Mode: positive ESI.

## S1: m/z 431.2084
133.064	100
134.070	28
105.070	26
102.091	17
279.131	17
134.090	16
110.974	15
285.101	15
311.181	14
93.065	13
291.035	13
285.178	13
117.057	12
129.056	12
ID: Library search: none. No confident formula. Fragments with one fitting formula: 105.070 C8H9+. RT 348 s.

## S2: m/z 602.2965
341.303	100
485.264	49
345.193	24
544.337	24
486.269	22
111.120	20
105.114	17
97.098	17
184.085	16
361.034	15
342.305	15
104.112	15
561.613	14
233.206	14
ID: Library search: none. No confident formula. Fragments with one fitting formula: 105.114 C3H13N4+. RT 416 s.

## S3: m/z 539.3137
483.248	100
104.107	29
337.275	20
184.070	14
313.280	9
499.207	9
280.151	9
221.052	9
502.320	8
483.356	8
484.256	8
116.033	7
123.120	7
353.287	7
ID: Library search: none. No confident formula. Neutral losses: C4H8 to 483.248. Fragments with one fitting formula: 116.033 C4H6NO3+, 104.107 C5H14NO+. Possible markers: 104.107 (choline). RT 393 s.

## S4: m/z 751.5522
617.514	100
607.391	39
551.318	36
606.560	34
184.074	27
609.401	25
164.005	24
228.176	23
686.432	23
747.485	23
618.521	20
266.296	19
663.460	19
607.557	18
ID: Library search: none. No confident formula. RT 780 s.

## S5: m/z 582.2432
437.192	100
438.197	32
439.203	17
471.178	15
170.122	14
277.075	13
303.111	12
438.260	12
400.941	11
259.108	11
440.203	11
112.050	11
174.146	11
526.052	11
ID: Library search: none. No confident formula. RT 370 s.

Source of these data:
Organism listed for the study: Homo sapiens
Instrument: maXis
Study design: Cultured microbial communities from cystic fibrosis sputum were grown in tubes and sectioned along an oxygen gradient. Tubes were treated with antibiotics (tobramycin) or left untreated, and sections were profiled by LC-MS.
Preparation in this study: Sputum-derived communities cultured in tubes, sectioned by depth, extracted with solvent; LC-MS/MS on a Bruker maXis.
Material: sputum culture section
Data set: 3D WinCF Tubes
